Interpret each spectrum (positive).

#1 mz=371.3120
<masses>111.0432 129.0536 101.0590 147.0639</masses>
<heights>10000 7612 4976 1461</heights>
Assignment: [M+H]+ of C22H42O4, probably Di(2-ethylhexyl) adipate, CCCCC(CC)COC(=O)CCCCC(=O)OCC(CC)CCCC. Class: Fatty Acyls. (p = 0.76). Elutes at 26.4 min.
Peak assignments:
  101.0590 = C5H9O2+
  111.0432 = C6H7O2+
  129.0536 = C6H9O3+
  147.0639 = C6H11O4+
Structure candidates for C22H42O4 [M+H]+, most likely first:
  76% Di(2-ethylhexyl) adipate, CCCCC(CC)COC(=O)CCCCC(=O)OCC(CC)CCCC
  7% Dioctyl adipate, CCCCCCCCOC(=O)CCCCC(=O)OCCCCCCCC
  17% not listed

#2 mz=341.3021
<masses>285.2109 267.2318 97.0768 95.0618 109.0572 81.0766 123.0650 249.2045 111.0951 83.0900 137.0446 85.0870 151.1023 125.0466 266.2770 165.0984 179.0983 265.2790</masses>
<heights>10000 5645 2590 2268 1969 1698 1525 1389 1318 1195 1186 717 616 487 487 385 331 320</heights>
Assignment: Ion formula probably C21H41O3+. This scan alone may not settle the call. Some main peaks are unassigned, so the spectrum may be mixed. Elutes at 25.8 min.

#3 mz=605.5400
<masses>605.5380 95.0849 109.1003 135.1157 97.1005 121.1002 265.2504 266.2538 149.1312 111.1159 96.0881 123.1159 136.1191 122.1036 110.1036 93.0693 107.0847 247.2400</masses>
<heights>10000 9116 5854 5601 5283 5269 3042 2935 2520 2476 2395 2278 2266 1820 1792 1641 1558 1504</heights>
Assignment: Low-mass fragments fit 149.1312 C11H17+, 135.1157 C10H15+, 123.1159 C9H15+, 121.1002 C9H13+, 111.1159 C8H15+, 109.1003 C8H13+, 107.0847 C8H11+, 97.1005 C7H13+, 95.0849 C7H11+, 93.0693 C7H9+. Elutes at 25.9 min.

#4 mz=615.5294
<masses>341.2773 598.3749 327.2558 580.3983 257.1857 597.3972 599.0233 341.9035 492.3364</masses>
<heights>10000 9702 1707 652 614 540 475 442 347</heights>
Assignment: Ion formula probably C40H71O4+. This scan alone may not settle the call. Some main peaks are unassigned, so the spectrum may be mixed. Elutes at 26.8 min.

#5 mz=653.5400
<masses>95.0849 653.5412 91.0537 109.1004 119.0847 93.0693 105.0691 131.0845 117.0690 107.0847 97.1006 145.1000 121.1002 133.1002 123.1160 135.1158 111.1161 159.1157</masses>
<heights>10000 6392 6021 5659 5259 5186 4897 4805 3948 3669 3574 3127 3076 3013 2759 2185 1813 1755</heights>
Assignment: Low-mass fragments fit 159.1157 C12H15+, 145.1000 C11H13+, 135.1158 C10H15+, 133.1002 C10H13+, 131.0845 C10H11+, 123.1160 C9H15+, 121.1002 C9H13+, 119.0847 C9H11+, 117.0690 C9H9+, 111.1161 C8H15+, 109.1004 C8H13+, 107.0847 C8H11+, 105.0691 C8H9+, 97.1006 C7H13+, 95.0849 C7H11+, 93.0693 C7H9+, 91.0537 C7H7+. Tentative formulas, best first: C38H73N2O6+ (96% of fragment height). Elutes at 25.9 min.

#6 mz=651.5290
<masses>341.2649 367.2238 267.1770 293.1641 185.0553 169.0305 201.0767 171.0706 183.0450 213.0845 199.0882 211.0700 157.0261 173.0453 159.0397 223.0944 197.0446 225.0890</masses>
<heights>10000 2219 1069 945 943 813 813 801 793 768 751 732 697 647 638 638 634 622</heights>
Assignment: C43H71O4+; most likely C43H72O5 as [M+H-H2O]+. No structure assigned. Class: Glycerolipids. This scan alone may not settle the call. (p = 0.88). Elutes at 25.7 min.
Peak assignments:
  223.0944 = C12H15O4+
  225.0890 = C15H13O2+
  341.2649 = C20H37O4+
  367.2238 = C24H31O3+

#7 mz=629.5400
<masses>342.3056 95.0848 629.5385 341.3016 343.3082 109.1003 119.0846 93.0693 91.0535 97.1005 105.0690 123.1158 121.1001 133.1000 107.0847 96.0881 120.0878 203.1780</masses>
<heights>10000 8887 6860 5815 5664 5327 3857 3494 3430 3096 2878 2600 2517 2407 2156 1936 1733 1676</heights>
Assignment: Low-mass fragments fit 133.1000 C10H13+, 123.1158 C9H15+, 121.1001 C9H13+, 119.0846 C9H11+, 109.1003 C8H13+, 107.0847 C8H11+, 105.0690 C8H9+, 97.1005 C7H13+, 95.0848 C7H11+, 93.0693 C7H9+, 91.0535 C7H7+. Elutes at 26.1 min.

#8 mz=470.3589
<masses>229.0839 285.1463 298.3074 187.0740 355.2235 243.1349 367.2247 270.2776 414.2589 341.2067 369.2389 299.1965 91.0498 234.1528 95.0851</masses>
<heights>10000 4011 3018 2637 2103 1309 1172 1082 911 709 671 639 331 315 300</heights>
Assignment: The ion is C30H48NO3+. This scan alone may not settle the call. (p = 0.96). Elutes at 25.9 min.
Peak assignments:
  187.0740 = C12H11O2+
  229.0839 = C14H13O3+
  270.2776 = C17H36NO+
  285.1463 = C18H21O3+ (loss of C12H27N)
  298.3074 = C19H40NO+ (loss of C11H8O2)
  355.2235 = C23H31O3+ (loss of C7H17N)
  369.2389 = C24H33O3+ (loss of C6H15N)

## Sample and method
Source: Homo sapiens
Instrument: LTQ Orbitrap Velos
Preparation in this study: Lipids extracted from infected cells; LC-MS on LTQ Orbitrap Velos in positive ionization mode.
Dose: MOI 5
Method: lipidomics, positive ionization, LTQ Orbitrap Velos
Material: cells
Treatment: icSARS-CoV delta ORF6 mutant infection
Strain: 2B4
Time: 48 h post-infection
Dataset: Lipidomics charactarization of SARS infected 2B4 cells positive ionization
